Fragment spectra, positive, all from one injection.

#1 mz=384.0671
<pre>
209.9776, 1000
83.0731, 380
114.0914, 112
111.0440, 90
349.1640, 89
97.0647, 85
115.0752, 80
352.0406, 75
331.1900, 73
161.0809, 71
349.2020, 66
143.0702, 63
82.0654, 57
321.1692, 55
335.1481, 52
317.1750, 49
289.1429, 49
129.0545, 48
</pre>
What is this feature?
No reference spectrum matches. Formula candidates: C14H14N3O10+ 0.28; C10H20NNaO11P+ 0.14. Small ions: 161.0809 C7H13O4+, 143.0702 C7H11O3+, 115.0752 C6H11O2+, 114.0914 C6H12NO+, 111.0440 C6H7O2+, 97.0647 C6H9O+, 82.0654 C5H8N+. Observed at 8.5 min.

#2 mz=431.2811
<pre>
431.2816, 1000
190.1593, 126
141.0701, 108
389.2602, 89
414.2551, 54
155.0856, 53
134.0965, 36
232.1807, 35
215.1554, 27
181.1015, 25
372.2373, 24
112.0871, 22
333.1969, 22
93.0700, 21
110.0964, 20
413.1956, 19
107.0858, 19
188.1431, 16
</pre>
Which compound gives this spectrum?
C27H35N4O+; most likely C27H34N4O as [M+H]+. No structure assigned. Class: Naphthalenes. Observed at 8.0 min.
Peak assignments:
- 93.0700: C7H9+
- 107.0858: C8H11+
- 110.0964: C7H12N+
- 112.0871: C5H10N3+
- 134.0965: C9H12N+
- 141.0701: C11H9+
- 155.0856: C12H11+
- 181.1015: C14H13+
- 188.1431: C13H18N+
- 190.1593: C13H20N+
- 232.1807: C14H22N3+
- 333.1969: C22H25N2O+
- 389.2602: C26H33N2O+
- 414.2551: C27H32N3O+
- 431.2816: precursor

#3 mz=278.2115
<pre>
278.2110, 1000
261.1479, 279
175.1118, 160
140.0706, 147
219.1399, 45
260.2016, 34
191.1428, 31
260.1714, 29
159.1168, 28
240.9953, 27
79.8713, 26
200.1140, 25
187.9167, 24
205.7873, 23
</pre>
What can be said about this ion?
Ion formula probably C17H28NO2+. Observed at 8.9 min.
Peak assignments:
- 140.0706: C7H10NO2+
- 159.1168: C12H15+
- 175.1118: C12H15O+
- 191.1428: C13H19O+
- 260.2016: C17H26NO+
- 278.2110: precursor

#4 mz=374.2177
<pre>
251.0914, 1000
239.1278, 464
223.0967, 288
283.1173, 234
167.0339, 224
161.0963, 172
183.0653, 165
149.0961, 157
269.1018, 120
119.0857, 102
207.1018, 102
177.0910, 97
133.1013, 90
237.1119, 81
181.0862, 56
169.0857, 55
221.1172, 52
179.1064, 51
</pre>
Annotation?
C18H32NO7+; most likely C18H28O7 as [M+NH4]+. No structure assigned. Some main peaks are unassigned, so the spectrum may be mixed. Observed at 9.6 min.

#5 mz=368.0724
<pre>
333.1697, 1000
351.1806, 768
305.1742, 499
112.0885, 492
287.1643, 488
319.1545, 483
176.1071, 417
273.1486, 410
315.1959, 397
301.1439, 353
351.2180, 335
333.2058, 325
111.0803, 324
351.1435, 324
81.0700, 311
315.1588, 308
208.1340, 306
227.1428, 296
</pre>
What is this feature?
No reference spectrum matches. Formula: undetermined. Small ions: 111.0803 C7H11O+, 81.0700 C6H9+. Observed at 8.0 min.

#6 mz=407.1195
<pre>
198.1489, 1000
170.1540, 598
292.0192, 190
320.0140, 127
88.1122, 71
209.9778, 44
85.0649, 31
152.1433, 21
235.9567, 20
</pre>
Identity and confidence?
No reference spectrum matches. Formula candidates: C20H24ClN2O3S+ 0.54. The first would be C20H23ClN2O3S as [M+H]+. If C20H24ClN2O3S+: main product ions: 320.0140 C15H11ClNO3S+, 292.0192 C14H11ClNO2S+, 209.9778 C9H5ClNOS+, 198.1489 C11H20NO2+, 170.1540 C10H20NO+, 88.1122 C5H14N+. Observed at 9.0 min.

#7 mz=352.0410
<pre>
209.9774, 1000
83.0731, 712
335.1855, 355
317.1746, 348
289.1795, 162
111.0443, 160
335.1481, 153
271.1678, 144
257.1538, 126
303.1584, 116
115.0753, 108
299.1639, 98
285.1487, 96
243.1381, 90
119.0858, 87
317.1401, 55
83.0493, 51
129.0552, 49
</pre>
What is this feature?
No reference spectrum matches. Formula: undetermined. Small ions: 119.0858 C9H11+, 115.0753 C6H11O2+, 111.0443 C6H7O2+, 83.0493 C5H7O+. Observed at 8.5 min.

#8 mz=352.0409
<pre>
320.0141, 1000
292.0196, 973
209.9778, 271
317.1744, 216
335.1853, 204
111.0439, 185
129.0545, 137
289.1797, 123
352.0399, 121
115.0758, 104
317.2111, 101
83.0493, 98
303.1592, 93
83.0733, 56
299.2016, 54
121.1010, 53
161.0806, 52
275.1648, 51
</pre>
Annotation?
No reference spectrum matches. Formula candidates: C16H15ClNO4S+ 0.21. Mass differences fit CH4O to 320.0141, C2H4O2 to 292.0196. Small ions: 129.0545 C6H9O3+, 121.1010 C9H13+, 115.0758 C6H11O2+, 111.0439 C6H7O2+, 83.0493 C5H7O+. Observed at 9.2 min.

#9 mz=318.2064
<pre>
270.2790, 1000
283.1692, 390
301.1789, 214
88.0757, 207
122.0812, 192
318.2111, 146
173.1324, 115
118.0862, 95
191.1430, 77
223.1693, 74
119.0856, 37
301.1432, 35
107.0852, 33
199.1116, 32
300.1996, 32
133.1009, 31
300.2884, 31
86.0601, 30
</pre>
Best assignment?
Composition C19H28NO3+; not identified further. Observed at 9.7 min.
Peak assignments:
- 173.1324: C13H17+
- 191.1430: C13H19O+
- 223.1693: C14H23O2+
- 283.1692: C19H23O2+
- 301.1789: C19H25O3+

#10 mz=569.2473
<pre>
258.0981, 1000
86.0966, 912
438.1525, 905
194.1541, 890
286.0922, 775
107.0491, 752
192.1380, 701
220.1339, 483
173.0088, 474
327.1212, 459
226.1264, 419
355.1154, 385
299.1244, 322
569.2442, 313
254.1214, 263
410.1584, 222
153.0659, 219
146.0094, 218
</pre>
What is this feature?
C26H41N4O6S2+; most likely C26H40N4O6S2 as [M+H]+. No structure assigned. Observed at 9.4 min.
Peak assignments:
- 86.0966: C5H12N+
- 107.0491: C7H7O+
- 153.0659: C7H9N2O2+
- 192.1380: C12H18NO+
- 194.1541: C12H20NO+
- 220.1339: C13H18NO2+
- 226.1264: C12H20NOS+
- 254.1214: C13H20NO2S+
- 286.0922: C13H20NO2S2+
- 327.1212: C23H19S+
- 355.1154: C16H23N2O3S2+
- 438.1525: C20H28N3O4S2+
- 569.2442: precursor

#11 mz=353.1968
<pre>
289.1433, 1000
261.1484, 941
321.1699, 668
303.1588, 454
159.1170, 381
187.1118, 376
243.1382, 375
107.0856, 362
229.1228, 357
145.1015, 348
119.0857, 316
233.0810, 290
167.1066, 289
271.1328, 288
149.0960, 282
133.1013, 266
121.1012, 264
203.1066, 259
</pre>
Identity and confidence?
C19H29O6+; most likely C19H28O6 as [M+H]+. No structure assigned. Observed at 9.5 min.
Peak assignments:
- 107.0856: C8H11+
- 119.0857: C9H11+
- 121.1012: C9H13+
- 133.1013: C10H13+
- 145.1015: C11H13+
- 149.0960: C10H13O+
- 159.1170: C12H15+
- 167.1066: C10H15O2+
- 187.1118: C13H15O+
- 203.1066: C13H15O2+
- 243.1382: C16H19O2+
- 261.1484: C16H21O3+
- 271.1328: C17H19O3+
- 289.1433: C17H21O4+
- 303.1588: C18H23O4+
- 321.1699: C18H25O5+

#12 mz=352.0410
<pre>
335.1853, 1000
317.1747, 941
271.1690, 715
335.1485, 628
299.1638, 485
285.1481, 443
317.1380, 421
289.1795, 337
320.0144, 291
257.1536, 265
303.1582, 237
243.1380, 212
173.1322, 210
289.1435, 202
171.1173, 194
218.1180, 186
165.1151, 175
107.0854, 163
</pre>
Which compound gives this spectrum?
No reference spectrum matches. Formula: undetermined. Mass differences fit CH4O to 320.0144. Small ions: 107.0854 C8H11+. Observed at 7.8 min.

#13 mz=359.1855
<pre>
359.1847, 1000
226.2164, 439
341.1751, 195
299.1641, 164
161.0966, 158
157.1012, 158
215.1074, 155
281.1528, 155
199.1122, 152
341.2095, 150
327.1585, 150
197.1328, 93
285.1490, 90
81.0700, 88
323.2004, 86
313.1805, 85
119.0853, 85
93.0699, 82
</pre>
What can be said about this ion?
Composition C21H27O5+; not identified further. Observed at 9.0 min.
Peak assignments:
- 81.0700: C6H9+
- 93.0699: C7H9+
- 119.0853: C9H11+
- 157.1012: C12H13+
- 161.0966: C11H13O+
- 197.1328: C15H17+
- 199.1122: C14H15O+
- 215.1074: C14H15O2+
- 281.1528: C19H21O2+
- 285.1490: C18H21O3+
- 299.1641: C19H23O3+
- 313.1805: C20H25O3+
- 327.1585: C20H23O4+
- 341.1751: C21H25O4+
- 359.1847: precursor

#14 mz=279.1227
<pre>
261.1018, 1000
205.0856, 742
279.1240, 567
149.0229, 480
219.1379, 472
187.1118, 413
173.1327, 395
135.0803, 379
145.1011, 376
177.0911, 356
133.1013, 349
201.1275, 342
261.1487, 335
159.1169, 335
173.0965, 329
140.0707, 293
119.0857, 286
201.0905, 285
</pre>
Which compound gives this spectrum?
Composition C15H19O5+; not identified further. Observed at 8.8 min.
Peak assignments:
- 119.0857: C9H11+
- 133.1013: C10H13+
- 135.0803: C9H11O+
- 145.1011: C11H13+
- 149.0229: C8H5O3+
- 159.1169: C12H15+
- 173.0965: C12H13O+
- 173.1327: C13H17+
- 177.0911: C11H13O2+
- 187.1118: C13H15O+
- 201.0905: C13H13O2+
- 201.1275: C14H17O+
- 205.0856: C12H13O3+
- 279.1240: precursor

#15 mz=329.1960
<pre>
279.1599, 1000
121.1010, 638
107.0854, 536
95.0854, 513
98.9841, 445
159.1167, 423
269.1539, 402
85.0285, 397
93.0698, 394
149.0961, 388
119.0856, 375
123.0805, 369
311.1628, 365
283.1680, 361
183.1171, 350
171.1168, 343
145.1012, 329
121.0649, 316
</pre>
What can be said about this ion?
Ion formula probably C17H29O6+. Observed at 9.5 min.
Peak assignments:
- 85.0285: C4H5O2+
- 93.0698: C7H9+
- 95.0854: C7H11+
- 107.0854: C8H11+
- 119.0856: C9H11+
- 121.0649: C8H9O+
- 121.1010: C9H13+
- 123.0805: C8H11O+
- 145.1012: C11H13+
- 149.0961: C10H13O+
- 159.1167: C12H15+
- 171.1168: C13H15+
- 183.1171: C14H15+
- 279.1599: C16H23O4+

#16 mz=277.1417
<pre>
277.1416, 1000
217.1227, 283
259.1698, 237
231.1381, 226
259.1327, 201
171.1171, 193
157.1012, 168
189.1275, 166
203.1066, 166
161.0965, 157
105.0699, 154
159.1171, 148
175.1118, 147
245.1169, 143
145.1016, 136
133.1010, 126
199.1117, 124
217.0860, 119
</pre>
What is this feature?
C14H22NaO4+; most likely C14H22O4 as [M+Na]+. No structure assigned. This ion alone may not settle the call. Observed at 8.5 min.
Peak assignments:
- 105.0699: C8H9+
- 133.1010: C10H13+
- 145.1016: C11H13+
- 157.1012: C12H13+
- 159.1171: C12H15+
- 161.0965: C11H13O+
- 171.1171: C13H15+
- 175.1118: C12H15O+
- 189.1275: C13H17O+
- 199.1117: C14H15O+
- 203.1066: C13H15O2+
- 217.1227: C14H17O2+
- 277.1416: precursor

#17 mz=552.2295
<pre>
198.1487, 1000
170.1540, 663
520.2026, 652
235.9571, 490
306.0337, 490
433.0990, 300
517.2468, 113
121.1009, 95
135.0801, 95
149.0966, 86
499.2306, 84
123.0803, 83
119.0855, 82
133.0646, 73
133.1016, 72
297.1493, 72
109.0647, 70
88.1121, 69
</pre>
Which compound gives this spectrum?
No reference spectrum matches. Formula candidates: C20H40N3NaO11P+ 0.25. Mass differences fit CH4O to 520.2026. Small ions: 170.1540 C10H20NO+, 149.0966 C10H13O+, 133.1016 C10H13+, 123.0803 C8H11O+, 121.1009 C9H13+, 119.0855 C9H11+, 109.0647 C7H9O+, 88.1121 C5H14N+. Observed at 8.3 min.

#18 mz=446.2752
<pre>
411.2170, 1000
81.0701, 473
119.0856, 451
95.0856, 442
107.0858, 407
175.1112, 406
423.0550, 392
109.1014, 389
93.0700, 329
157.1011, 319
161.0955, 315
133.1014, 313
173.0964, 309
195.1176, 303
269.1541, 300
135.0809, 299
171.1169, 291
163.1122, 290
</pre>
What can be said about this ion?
Ion formula probably C22H40NO8+. This ion alone may not settle the call. Observed at 9.8 min.
Peak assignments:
- 81.0701: C6H9+
- 93.0700: C7H9+
- 95.0856: C7H11+
- 107.0858: C8H11+
- 109.1014: C8H13+
- 119.0856: C9H11+
- 133.1014: C10H13+
- 135.0809: C9H11O+
- 157.1011: C12H13+
- 161.0955: C11H13O+
- 163.1122: C11H15O+
- 171.1169: C13H15+
- 173.0964: C12H13O+
- 175.1112: C12H15O+
- 195.1176: C15H15+

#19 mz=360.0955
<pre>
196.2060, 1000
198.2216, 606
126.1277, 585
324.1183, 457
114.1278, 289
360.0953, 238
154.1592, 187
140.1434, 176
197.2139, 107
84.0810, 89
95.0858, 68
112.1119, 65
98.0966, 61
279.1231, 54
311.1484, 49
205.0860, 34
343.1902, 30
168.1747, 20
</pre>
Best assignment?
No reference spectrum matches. Formula: undetermined. Mass differences fit HCl to 324.1183. Small ions: 154.1592 C10H20N+, 140.1434 C9H18N+, 126.1277 C8H16N+, 114.1278 C7H16N+, 112.1119 C7H14N+, 98.0966 C6H12N+, 95.0858 C7H11+, 84.0810 C5H10N+. Observed at 8.5 min.

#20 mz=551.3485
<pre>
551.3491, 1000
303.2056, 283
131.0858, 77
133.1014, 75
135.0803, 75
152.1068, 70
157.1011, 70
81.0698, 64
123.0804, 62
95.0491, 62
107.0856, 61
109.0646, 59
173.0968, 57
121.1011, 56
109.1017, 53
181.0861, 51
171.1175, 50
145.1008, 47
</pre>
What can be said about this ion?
C33H47N2O5+; most likely C33H46N2O5 as [M+H]+. No structure assigned. A better scan would help confirm this. Observed at 7.8 min.
Peak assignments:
- 81.0698: C6H9+
- 95.0491: C6H7O+
- 107.0856: C8H11+
- 109.0646: C7H9O+
- 109.1017: C8H13+
- 121.1011: C9H13+
- 123.0804: C8H11O+
- 131.0858: C10H11+
- 133.1014: C10H13+
- 135.0803: C9H11O+
- 145.1008: C11H13+
- 152.1068: C9H14NO+
- 157.1011: C12H13+
- 171.1175: C13H15+
- 173.0968: C12H13O+
- 181.0861: C10H13O3+
- 551.3491: precursor

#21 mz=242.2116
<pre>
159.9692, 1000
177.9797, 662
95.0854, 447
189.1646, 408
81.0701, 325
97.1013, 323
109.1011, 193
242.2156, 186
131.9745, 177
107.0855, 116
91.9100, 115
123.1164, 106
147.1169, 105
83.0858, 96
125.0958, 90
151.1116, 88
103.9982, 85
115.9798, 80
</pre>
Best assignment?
Composition C14H28NO2+; not identified further. Observed at 9.8 min.
Peak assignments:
- 81.0701: C6H9+
- 83.0858: C6H11+
- 95.0854: C7H11+
- 97.1013: C7H13+
- 107.0855: C8H11+
- 109.1011: C8H13+
- 123.1164: C9H15+
- 125.0958: C8H13O+
- 147.1169: C11H15+
- 189.1646: C14H21+

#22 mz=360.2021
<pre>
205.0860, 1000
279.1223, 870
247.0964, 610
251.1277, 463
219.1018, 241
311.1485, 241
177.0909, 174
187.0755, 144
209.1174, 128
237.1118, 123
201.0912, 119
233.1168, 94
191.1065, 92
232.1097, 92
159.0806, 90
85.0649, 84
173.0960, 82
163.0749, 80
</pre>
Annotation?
Probably not a sample metabolite as such: calcium adduct ion, CaC12H33N4O4Na+. Observed at 8.9 min.

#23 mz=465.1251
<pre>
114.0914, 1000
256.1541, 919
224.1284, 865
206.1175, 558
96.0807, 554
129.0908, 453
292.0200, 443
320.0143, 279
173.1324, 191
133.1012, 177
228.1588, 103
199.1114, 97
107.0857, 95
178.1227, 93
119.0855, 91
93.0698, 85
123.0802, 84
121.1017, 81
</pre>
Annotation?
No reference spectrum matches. Formula candidates: C22H26ClN2O5S+ 0.14. Small ions: 173.1324 C13H17+, 133.1012 C10H13+, 129.0908 C7H13O2+, 123.0802 C8H11O+, 121.1017 C9H13+, 119.0855 C9H11+, 114.0914 C6H12NO+, 107.0857 C8H11+, 96.0807 C6H10N+, 93.0698 C7H9+. Observed at 8.7 min.

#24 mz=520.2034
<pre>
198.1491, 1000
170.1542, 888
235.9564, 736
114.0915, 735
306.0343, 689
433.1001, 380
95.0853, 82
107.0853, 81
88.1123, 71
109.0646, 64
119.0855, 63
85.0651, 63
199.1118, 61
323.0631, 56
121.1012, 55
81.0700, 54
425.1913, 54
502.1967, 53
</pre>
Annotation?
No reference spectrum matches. Formula: undetermined. Small ions: 170.1542 C10H20NO+, 121.1012 C9H13+, 119.0855 C9H11+, 114.0915 C6H12NO+, 109.0646 C7H9O+, 107.0853 C8H11+, 95.0853 C7H11+, 88.1123 C5H14N+, 85.0651 C5H9O+, 81.0700 C6H9+. Observed at 8.3 min.

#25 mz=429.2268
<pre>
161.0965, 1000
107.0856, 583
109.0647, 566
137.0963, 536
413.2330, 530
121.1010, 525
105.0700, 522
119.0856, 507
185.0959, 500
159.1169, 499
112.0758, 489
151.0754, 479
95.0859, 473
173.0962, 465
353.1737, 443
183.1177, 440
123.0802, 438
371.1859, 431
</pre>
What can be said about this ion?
Ion formula probably C25H33O6+. Observed at 8.7 min.
Peak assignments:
- 95.0859: C7H11+
- 105.0700: C8H9+
- 107.0856: C8H11+
- 109.0647: C7H9O+
- 119.0856: C9H11+
- 121.1010: C9H13+
- 123.0802: C8H11O+
- 137.0963: C9H13O+
- 151.0754: C9H11O2+
- 159.1169: C12H15+
- 161.0965: C11H13O+
- 173.0962: C12H13O+
- 183.1177: C14H15+
- 185.0959: C13H13O+
- 353.1737: C22H25O4+
- 371.1859: C22H27O5+

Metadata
Source given for the study: environmental samples
Instrument: Q Exactive
This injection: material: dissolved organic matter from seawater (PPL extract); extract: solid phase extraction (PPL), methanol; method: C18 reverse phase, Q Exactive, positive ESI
Title: Lab ETNP 2017 and 2018
Keywords: DOM, marine metabolomes
